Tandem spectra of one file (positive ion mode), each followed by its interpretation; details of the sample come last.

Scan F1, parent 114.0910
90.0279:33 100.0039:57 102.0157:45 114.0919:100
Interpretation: Tentative composition C6H12NO+. A better scan would help confirm this. Some main peaks are unassigned, so the spectrum may be mixed. Eluted at 6.7 min.

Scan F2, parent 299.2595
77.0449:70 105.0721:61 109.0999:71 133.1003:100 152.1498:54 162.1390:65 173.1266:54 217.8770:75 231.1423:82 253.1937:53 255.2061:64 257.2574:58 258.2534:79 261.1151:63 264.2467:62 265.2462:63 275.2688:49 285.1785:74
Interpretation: Ion formula C18H35O3+; adduct and structure open. A better scan would help confirm this. Some main peaks are unassigned, so the spectrum may be mixed. Eluted at 6.7 min.

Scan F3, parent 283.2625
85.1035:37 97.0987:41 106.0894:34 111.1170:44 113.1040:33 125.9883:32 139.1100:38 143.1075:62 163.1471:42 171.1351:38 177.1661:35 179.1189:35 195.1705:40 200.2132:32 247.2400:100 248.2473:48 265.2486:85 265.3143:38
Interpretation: Ion formula C18H35O2+; adduct and structure open. Some main peaks are unassigned, so the spectrum may be mixed. Eluted at 6.7 min.

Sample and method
Source: Homo sapiens
MS platform: maXis
Treatment: personal products before study
Clinical group: healthy
Method: C18 positive ESI, maXis Q-TOF
Material: skin swab, Foot
Time: week 0
Study: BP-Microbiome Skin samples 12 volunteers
